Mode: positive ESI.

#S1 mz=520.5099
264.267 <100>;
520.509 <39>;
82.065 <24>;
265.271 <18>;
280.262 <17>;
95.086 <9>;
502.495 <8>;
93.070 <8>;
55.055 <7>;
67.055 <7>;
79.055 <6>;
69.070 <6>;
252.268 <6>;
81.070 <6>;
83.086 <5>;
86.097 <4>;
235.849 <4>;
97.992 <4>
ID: The ion is C34H66NO2+. It comes off at 110 s.

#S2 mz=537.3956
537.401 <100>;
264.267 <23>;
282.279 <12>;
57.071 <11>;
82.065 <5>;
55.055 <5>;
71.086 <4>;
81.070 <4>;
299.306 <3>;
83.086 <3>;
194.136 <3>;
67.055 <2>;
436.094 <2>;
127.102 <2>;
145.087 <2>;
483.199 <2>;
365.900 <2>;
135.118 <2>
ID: Low-mass fragments fit 145.087 C7H13O3+, 83.086 C6H11+, 82.065 C5H8N+, 81.070 C6H9+, 71.086 C5H11+, 67.055 C5H7+, 55.055 C4H7+. Formula: undetermined. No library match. It comes off at 226 s.

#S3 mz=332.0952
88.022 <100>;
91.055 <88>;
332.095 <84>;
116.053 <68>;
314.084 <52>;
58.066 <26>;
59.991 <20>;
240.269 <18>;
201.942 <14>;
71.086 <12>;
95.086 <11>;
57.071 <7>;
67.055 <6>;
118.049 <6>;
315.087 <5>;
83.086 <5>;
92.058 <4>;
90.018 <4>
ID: Likely formula C11H19NO9 ([M+Na]+, ion C11H19NNaO9+). It comes off at 232 s.

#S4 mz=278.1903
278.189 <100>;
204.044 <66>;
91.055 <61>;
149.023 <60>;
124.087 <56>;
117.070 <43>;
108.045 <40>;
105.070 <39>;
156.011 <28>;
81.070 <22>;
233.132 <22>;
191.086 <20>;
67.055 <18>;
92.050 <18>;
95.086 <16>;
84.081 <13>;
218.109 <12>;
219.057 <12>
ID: The ion is C20H24N+. It comes off at 216 s.
Peaks:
  278.189 precursor
  233.132 C18H17+
  218.109 C17H14+•
  191.086 C15H11+
  117.070 C9H9+
  105.070 C8H9+
  95.086 C7H11+
  92.050 C6H6N+
  91.055 C7H7+
  84.081 C5H10N+
  81.070 C6H9+
  67.055 C5H7+

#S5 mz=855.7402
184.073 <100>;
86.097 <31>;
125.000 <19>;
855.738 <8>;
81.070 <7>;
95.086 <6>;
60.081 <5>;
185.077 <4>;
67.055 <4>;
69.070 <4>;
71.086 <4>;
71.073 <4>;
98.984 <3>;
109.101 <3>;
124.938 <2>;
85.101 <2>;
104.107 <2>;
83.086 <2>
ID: Low-mass fragments fit 95.086 C7H11+, 86.097 C5H12N+, 81.070 C6H9+, 60.081 C3H10N+. Formula: undetermined. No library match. It comes off at 265 s.

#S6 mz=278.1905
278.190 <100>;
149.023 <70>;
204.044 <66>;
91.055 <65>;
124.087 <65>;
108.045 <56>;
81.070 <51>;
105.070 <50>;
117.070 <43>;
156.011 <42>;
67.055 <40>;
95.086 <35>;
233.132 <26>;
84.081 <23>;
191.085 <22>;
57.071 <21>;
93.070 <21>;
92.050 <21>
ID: The ion is C20H24N+. It comes off at 172 s.
Peaks:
  278.190 precursor
  233.132 C18H17+
  191.085 C15H11+
  117.070 C9H9+
  105.070 C8H9+
  95.086 C7H11+
  93.070 C7H9+
  92.050 C6H6N+
  91.055 C7H7+
  84.081 C5H10N+
  81.070 C6H9+
  67.055 C5H7+
  57.071 C4H9+

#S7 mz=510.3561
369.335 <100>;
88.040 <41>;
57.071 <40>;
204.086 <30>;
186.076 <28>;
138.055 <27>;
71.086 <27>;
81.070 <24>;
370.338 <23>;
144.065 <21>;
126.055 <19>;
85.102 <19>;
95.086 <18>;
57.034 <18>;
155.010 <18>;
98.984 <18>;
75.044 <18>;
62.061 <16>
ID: The ion is C25H53NO7P+. Likely class: Glycerophospholipids. It comes off at 189 s.
Peaks:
  186.076 C8H12NO4+
  155.010 C3H8O5P+
  144.065 C6H10NO3+
  138.055 C7H8NO2+
  126.055 C6H8NO2+
  98.984 H4O4P+
  95.086 C7H11+
  88.040 C3H6NO2+
  85.102 C6H13+
  81.070 C6H9+
  75.044 C3H7O2+
  71.086 C5H11+
  62.061 C2H8NO+
  57.071 C4H9+
  57.034 C3H5O+

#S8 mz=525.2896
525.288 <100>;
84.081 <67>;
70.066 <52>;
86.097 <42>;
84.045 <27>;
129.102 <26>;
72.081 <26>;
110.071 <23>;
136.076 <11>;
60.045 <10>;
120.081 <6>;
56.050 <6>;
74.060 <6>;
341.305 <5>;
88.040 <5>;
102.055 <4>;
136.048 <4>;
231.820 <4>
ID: Low-mass fragments fit 136.076 C8H10NO+, 129.102 C6H13N2O+, 120.081 C8H10N+, 110.071 C5H8N3+, 102.055 C4H8NO2+, 88.040 C3H6NO2+, 86.097 C5H12N+, 84.081 C5H10N+, 84.045 C4H6NO+, 74.060 C3H8NO+, 72.081 C4H10N+, 70.066 C4H8N+, 60.045 C2H6NO+, 56.050 C3H6N+. Possible markers: 136.076 (tyrosine immonium), 110.071 (histidine immonium), 86.097 (leucine or isoleucine immonium). Formula: undetermined. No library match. It comes off at 138 s.

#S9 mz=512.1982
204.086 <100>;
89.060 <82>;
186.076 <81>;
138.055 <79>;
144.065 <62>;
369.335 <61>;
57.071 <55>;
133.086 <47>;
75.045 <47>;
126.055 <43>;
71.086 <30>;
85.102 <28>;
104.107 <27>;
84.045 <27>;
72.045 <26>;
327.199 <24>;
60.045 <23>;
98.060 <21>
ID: Tentatively globo-H, CC(=O)NC1C(O)OC(CO)C(O)C1OC1OC(CO)C(O)C(O)C1OC1OC(C)C(O)C(O)C1O or a related isomer (C20H35NO15, [M+H-H2O]+). Likely class: Organooxygen compounds. It comes off at 187 s.
Ranked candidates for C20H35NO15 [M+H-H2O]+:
  Glycan Le-X Trisaccharide, CC(=O)NC1C(O)OC(CO)C(OC2OC(CO)C(O)C(O)C2O)C1OC1OC(C)C(O)C(O)C1O 0.12
  globo-H, CC(=O)NC1C(O)OC(CO)C(O)C1OC1OC(CO)C(O)C(O)C1OC1OC(C)C(O)C(O)C1O 0.06
  Glycan Le-A Trisaccharide, CC(=O)NC1C(O)OC(CO)C(OC2OC(C)C(O)C(O)C2O)C1OC1OC(CO)C(O)C(O)C1O 0.03
  Glycan A-Trisaccharide, CC(=O)NC1C(OC2C(O)C(CO)OC(O)C2OC2OC(C)C(O)C(O)C2O)OC(CO)C(O)C1O 0.03
  none of these 0.76
Peaks:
  204.086 C8H14NO5+
  186.076 C8H12NO4+
  144.065 C6H10NO3+
  138.055 C7H8NO2+
  133.086 C6H13O3+
  126.055 C6H8NO2+
  104.107 C5H14NO+
  98.060 C5H8NO+
  89.060 C4H9O2+
  85.102 C6H13+
  84.045 C4H6NO+
  75.045 C3H7O2+
  72.045 C3H6NO+
  71.086 C5H11+
  60.045 C2H6NO+
  57.071 C4H9+

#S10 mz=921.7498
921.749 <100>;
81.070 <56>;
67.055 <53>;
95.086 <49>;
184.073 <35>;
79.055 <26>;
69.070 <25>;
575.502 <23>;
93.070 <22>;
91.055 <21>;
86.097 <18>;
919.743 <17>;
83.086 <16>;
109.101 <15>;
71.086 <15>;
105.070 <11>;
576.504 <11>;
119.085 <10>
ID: Low-mass fragments fit 109.101 C8H13+, 105.070 C8H9+, 95.086 C7H11+, 93.070 C7H9+, 91.055 C7H7+, 86.097 C5H12N+, 83.086 C6H11+, 81.070 C6H9+, 79.055 C6H7+, 71.086 C5H11+, 69.070 C5H9+, 67.055 C5H7+. Possible markers: 91.055 (benzyl or tropylium). Formula: undetermined. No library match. It comes off at 237 s.

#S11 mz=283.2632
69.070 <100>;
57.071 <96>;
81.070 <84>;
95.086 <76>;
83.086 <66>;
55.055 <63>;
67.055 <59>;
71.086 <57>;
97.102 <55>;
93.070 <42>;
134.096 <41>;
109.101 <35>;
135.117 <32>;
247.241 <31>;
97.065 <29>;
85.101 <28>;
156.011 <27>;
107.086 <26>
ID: Neutral losses: 2 H2O to 247.241. Low-mass fragments fit 109.101 C8H13+, 97.102 C7H13+, 97.065 C6H9O+, 95.086 C7H11+, 85.101 C6H13+, 83.086 C6H11+, 81.070 C6H9+, 71.086 C5H11+, 69.070 C5H9+, 67.055 C5H7+. Formula: undetermined. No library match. It comes off at 195 s.

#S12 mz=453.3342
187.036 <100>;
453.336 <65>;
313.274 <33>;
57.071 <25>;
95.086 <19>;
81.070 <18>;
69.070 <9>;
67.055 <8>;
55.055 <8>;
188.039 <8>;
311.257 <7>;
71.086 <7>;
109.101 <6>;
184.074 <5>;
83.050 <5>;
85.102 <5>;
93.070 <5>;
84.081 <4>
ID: Ion formula probably C23H50O6P+. May be an in-source fragment. It comes off at 206 s.
Peaks:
  453.336 precursor
  313.274 C19H37O3+
  187.036 C4H12O6P+
  109.101 C8H13+
  95.086 C7H11+
  93.070 C7H9+
  85.102 C6H13+
  83.050 C5H7O+
  81.070 C6H9+
  71.086 C5H11+
  69.070 C5H9+
  67.055 C5H7+
  57.071 C4H9+
  55.055 C4H7+

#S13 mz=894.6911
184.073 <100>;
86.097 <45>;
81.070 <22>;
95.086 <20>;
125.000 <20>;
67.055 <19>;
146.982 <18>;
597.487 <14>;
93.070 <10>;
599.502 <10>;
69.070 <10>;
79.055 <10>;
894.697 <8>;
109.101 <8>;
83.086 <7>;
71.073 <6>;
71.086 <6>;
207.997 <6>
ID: Ion formula probably C50H98NNaO8P+. Another ion of the same compound would help confirm this. It comes off at 222 s.
Peaks:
  894.697 precursor
  599.502 C37H68NaO4+
  146.982 C2H5NaO4P+
  109.101 C8H13+
  95.086 C7H11+
  93.070 C7H9+
  86.097 C5H12N+
  83.086 C6H11+
  81.070 C6H9+
  79.055 C6H7+
  71.086 C5H11+
  69.070 C5H9+
  67.055 C5H7+

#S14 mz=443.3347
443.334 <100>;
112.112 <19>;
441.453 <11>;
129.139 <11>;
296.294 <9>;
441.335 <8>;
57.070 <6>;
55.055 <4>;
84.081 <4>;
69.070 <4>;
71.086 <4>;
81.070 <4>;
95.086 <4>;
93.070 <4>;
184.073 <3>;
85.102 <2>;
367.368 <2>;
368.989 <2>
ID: Low-mass fragments fit 129.139 C7H17N2+, 112.112 C7H14N+, 95.086 C7H11+, 93.070 C7H9+, 84.081 C5H10N+, 81.070 C6H9+, 71.086 C5H11+, 69.070 C5H9+, 57.070 C4H9+, 55.055 C4H7+. Possible markers: 84.081 (lysine or pipecolate immonium). Formula: undetermined. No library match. It comes off at 193 s.

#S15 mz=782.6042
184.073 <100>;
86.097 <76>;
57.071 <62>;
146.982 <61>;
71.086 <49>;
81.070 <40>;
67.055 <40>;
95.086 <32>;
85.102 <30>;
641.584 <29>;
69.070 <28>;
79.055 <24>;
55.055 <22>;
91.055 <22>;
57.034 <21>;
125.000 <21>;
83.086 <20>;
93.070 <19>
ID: Low-mass fragments fit 95.086 C7H11+, 93.070 C7H9+, 91.055 C7H7+, 86.097 C5H12N+, 85.102 C6H13+, 83.086 C6H11+, 81.070 C6H9+, 79.055 C6H7+, 71.086 C5H11+, 69.070 C5H9+, 67.055 C5H7+. Possible markers: 91.055 (benzyl or tropylium). Formula: undetermined. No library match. It comes off at 259 s.

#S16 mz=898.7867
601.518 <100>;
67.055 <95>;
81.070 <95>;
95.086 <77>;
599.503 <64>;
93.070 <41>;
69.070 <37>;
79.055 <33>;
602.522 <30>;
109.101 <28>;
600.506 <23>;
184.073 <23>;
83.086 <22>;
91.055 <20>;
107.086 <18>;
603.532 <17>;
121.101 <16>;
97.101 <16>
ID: The ion is C57H104NO6+. Likely class: Glycerolipids. It comes off at 250 s.
Peaks:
  184.073 C9H12O4+•
  121.101 C9H13+
  109.101 C8H13+
  107.086 C8H11+
  97.101 C7H13+
  95.086 C7H11+
  93.070 C7H9+
  91.055 C7H7+
  83.086 C6H11+
  81.070 C6H9+
  79.055 C6H7+
  69.070 C5H9+
  67.055 C5H7+

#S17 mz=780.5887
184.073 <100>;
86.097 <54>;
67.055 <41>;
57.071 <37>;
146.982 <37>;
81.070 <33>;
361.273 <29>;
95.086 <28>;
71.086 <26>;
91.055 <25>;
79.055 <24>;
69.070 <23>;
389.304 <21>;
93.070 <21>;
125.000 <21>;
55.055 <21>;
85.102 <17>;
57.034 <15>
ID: Low-mass fragments fit 95.086 C7H11+, 93.070 C7H9+, 91.055 C7H7+, 86.097 C5H12N+, 85.102 C6H13+, 81.070 C6H9+, 79.055 C6H7+, 71.086 C5H11+, 69.070 C5H9+, 67.055 C5H7+. Possible markers: 91.055 (benzyl or tropylium). Formula: undetermined. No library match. It comes off at 239 s.

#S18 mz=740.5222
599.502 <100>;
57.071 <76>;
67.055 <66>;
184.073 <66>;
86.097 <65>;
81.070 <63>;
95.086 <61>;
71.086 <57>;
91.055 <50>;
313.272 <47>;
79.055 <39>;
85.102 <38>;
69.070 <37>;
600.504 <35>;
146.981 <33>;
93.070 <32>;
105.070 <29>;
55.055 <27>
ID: The ion is C41H75NO8P+. Likely class: Glycerophospholipids. It comes off at 228 s.
Peaks:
  184.073 C5H15NO4P+
  105.070 C8H9+
  95.086 C7H11+
  93.070 C7H9+
  91.055 C7H7+
  86.097 C5H12N+
  85.102 C6H13+
  81.070 C6H9+
  79.055 C6H7+
  71.086 C5H11+
  69.070 C5H9+
  67.055 C5H7+
  57.071 C4H9+
  55.055 C4H7+

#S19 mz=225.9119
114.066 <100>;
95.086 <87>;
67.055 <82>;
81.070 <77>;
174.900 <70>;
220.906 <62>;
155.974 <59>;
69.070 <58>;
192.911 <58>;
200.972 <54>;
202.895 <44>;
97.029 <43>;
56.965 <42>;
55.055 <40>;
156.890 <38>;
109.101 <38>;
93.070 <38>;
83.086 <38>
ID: Formula: undetermined. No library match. It comes off at 18 s.

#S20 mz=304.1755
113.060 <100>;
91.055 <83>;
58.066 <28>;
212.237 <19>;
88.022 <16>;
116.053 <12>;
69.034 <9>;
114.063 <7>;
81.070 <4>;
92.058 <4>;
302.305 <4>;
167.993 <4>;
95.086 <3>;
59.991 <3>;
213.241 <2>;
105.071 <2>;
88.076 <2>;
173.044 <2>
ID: Ion formula probably C14H26NO6+. The call may need more than this one scan. It comes off at 269 s.
Peaks:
  113.060 C6H9O2+
  91.055 C7H7+
  81.070 C6H9+
  69.034 C4H5O+

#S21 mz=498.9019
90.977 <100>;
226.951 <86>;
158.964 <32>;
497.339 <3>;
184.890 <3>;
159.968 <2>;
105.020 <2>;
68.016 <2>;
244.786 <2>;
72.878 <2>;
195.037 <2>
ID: Likely salt cluster ion: C7H3O10F6Na6+. It comes off at 276 s.

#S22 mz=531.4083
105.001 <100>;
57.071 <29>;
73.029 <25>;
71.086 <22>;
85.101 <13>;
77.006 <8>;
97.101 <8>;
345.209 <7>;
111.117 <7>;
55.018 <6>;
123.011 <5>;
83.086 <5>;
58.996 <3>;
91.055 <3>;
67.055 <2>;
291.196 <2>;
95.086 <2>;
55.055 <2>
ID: [M+H]+ of C30H58O5S; probably CCCCCCCCCCCCOC(=O)CCSCCC(=O)OCCCCCCC(O)CCCCC or a near isomer. Likely class: Carboxylic acids and derivatives. It comes off at 233 s.
Ranked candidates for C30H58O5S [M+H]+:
  Didodecyl 3,3'-sulphinylbispropionate, CCCCCCCCCCCCOC(=O)CC[S+]([O-])CCC(=O)OCCCCCCCCCCCC 0.30
  CCCCCCCCCCCCOC(=O)CCSCCC(=O)OCCCCCCC(O)CCCCC 0.05
  CCCCCCCCCCCCOC(=O)CCSCC(O)C(=O)OCCCCCCCCCCCC 0.04
  CC(C)CCCCCCCCCOC(=O)CC[S+]([O-])CCC(=O)OCCCCCCCCCC(C)C (in silico) 0.03
  CCCCCCCCCCCCOC(=O)CCSCCC(=O)OCCCCCCCCCCCCO (in silico) 0.03
  none of these 0.55
Peaks:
  123.011 C3H7O3S+
  111.117 C8H15+
  105.001 C3H5O2S+
  97.101 C7H13+
  85.101 C6H13+
  83.086 C6H11+
  77.006 C2H5OS+
  73.029 C3H5O2+
  71.086 C5H11+
  57.071 C4H9+
  55.018 C3H3O+

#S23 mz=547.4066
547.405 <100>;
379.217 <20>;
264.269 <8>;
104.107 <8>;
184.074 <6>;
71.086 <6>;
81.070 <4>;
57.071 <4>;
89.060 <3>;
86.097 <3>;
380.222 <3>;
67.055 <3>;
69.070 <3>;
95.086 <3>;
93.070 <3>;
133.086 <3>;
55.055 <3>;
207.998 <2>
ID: Low-mass fragments fit 133.086 C6H13O3+, 104.107 C5H14NO+, 95.086 C7H11+, 93.070 C7H9+, 89.060 C4H9O2+, 86.097 C5H12N+, 81.070 C6H9+, 71.086 C5H11+, 69.070 C5H9+, 67.055 C5H7+. Possible markers: 104.107 (choline), 89.060 (polyethylene glycol unit). Formula: undetermined. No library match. It comes off at 231 s.

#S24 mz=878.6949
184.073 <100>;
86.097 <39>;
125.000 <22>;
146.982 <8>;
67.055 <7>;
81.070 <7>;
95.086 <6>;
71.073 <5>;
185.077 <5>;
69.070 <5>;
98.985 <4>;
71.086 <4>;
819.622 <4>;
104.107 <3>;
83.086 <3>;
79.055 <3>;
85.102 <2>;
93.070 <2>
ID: Low-mass fragments fit 95.086 C7H11+, 86.097 C5H12N+, 81.070 C6H9+, 67.055 C5H7+. Formula: undetermined. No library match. It comes off at 207 s.

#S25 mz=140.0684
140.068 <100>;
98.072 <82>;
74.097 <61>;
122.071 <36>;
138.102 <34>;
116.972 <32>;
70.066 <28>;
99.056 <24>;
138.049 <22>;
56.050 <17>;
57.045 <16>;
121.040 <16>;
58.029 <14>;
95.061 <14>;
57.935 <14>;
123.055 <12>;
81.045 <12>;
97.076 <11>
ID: The ion is C5H11NNaO2+. Another ion of the same compound would help confirm this. It comes off at 218 s.

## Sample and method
MS platform: Q Exactive Plus
Sample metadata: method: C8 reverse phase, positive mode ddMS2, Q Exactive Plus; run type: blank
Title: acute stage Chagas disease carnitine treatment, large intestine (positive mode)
Tags: Chagas disease, Trypanosoma cruzi, carnitine, acute stage, benznidazole
